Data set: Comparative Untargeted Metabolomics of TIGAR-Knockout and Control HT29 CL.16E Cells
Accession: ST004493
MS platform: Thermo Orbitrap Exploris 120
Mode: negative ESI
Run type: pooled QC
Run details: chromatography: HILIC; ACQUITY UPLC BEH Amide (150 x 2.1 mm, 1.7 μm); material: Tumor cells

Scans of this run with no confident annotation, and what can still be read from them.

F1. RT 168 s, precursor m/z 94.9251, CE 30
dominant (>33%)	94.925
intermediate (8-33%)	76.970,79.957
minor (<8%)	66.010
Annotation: Reads as inorganic or metal-containing ion. The spectrum may be mixed.

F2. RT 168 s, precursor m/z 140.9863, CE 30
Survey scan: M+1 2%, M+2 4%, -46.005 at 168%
dominant (>33%)	122.976 [C2H3O4S- loss of H2O],140.986 [C2H5O5S- (precursor)]
intermediate (8-33%)	70.946,94.981 [CH3O3S- loss of CH2O2],113.935
minor (<8%)	79.957,87.973,115.935
Annotation: Best ion formula, uncertain: C2H5O5S-. Class: Organic sulfonic acids and derivatives.

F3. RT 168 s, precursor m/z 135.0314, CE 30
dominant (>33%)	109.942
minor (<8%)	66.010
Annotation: Best ion formula, uncertain: C5H3N4O-. Much of the strong signal is not assigned to this ion. The spectrum may be mixed.

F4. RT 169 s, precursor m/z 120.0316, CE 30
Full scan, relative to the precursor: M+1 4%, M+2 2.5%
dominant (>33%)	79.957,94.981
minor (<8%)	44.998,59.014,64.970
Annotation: Ion formula C4H2N5-; adduct and structure open. This scan alone may not settle the call. Much of the strong signal is not assigned to this ion.

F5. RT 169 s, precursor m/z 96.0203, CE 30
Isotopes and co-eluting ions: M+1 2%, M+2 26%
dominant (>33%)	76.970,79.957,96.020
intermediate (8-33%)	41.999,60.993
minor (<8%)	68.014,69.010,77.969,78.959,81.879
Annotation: Reads as inorganic or metal-containing ion.

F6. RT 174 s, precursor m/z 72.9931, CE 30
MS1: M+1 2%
dominant (>33%)	72.993 [C2HO3- (precursor)]
intermediate (8-33%)	44.998 [CHO2- loss of CO]
minor (<8%)	56.886,57.590,65.448,66.954
Annotation: Ion formula C2HO3-; adduct and structure open. This scan alone may not settle the call.
Candidates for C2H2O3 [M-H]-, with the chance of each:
  glyoxylate, O=CC(=O)O: 0.18
  something else: 0.82

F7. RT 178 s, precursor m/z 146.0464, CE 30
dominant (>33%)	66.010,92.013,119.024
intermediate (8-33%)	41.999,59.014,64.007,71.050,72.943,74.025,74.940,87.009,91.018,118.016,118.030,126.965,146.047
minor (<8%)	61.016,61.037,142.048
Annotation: Best ion formula, uncertain: C5H8NO4-. This scan alone may not settle the call. The spectrum may be mixed.

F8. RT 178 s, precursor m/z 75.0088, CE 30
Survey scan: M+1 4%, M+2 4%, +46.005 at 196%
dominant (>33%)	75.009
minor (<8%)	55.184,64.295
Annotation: Ion formula C2H3O3-; adduct and structure open. May be an in-source fragment.

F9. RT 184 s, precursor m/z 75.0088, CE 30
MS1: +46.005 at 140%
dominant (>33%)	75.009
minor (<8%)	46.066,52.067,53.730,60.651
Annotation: Ion formula C2H3O3-; adduct and structure open. May be an in-source fragment.

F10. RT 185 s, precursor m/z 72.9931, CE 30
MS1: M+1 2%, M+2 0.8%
dominant (>33%)	72.993 [C2HO3- (precursor)]
intermediate (8-33%)	44.998 [CHO2- loss of CO]
minor (<8%)	61.685,61.888,63.061
Annotation: Ion formula C2HO3-; adduct and structure open.
Candidates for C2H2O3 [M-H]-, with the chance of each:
  glyoxylate, O=CC(=O)O: 0.10
  something else: 0.90

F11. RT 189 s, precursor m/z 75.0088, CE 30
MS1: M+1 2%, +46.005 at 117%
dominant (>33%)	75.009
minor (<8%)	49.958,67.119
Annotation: Ion formula C2H3O3-; adduct and structure open. May be an in-source fragment.

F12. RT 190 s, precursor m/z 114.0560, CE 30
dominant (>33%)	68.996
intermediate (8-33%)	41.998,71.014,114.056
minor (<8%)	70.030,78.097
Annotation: Ion formula C5H8NO2-; adduct and structure open. Much of the strong signal is not assigned to this ion. The spectrum may be mixed.

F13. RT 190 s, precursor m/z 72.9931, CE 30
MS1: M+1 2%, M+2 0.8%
dominant (>33%)	72.993 [C2HO3- (precursor)]
intermediate (8-33%)	44.998 [CHO2- loss of CO]
minor (<8%)	41.038,54.397,58.955
Annotation: Ion formula C2HO3-; adduct and structure open.
Candidates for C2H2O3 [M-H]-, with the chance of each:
  glyoxylate, O=CC(=O)O: 0.19
  something else: 0.81

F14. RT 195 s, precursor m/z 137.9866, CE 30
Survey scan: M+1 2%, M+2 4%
dominant (>33%)	79.957,80.965 [HO3S- loss of C2H3NO],137.987 [C2H4NO4S- (precursor)]
intermediate (8-33%)	93.973,111.937,119.976 [C2H2NO3S- loss of H2O]
minor (<8%)	89.965,120.984
Annotation: Tentatively 2-nitrosoethanesulfonic acid, O=NCCS(=O)(=O)O (C2H5NO4S, [M-H]-). Class: Organic sulfonic acids and derivatives.
Candidates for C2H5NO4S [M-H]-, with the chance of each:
  2-nitrosoethanesulfonic acid, O=NCCS(=O)(=O)O: 0.51
  something else: 0.49

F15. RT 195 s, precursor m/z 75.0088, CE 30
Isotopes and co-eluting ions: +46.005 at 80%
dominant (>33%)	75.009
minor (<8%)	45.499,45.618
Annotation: Ion formula C2H3O3-; adduct and structure open. May be an in-source fragment.

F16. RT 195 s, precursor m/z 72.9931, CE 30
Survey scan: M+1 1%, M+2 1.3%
dominant (>33%)	72.993 [C2HO3- (precursor)]
intermediate (8-33%)	44.998 [CHO2- loss of CO]
minor (<8%)	45.265,67.791
Annotation: Ion formula C2HO3-; adduct and structure open. This scan alone may not settle the call.
Candidates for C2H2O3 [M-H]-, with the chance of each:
  glyoxylate, O=CC(=O)O: 0.17
  something else: 0.83
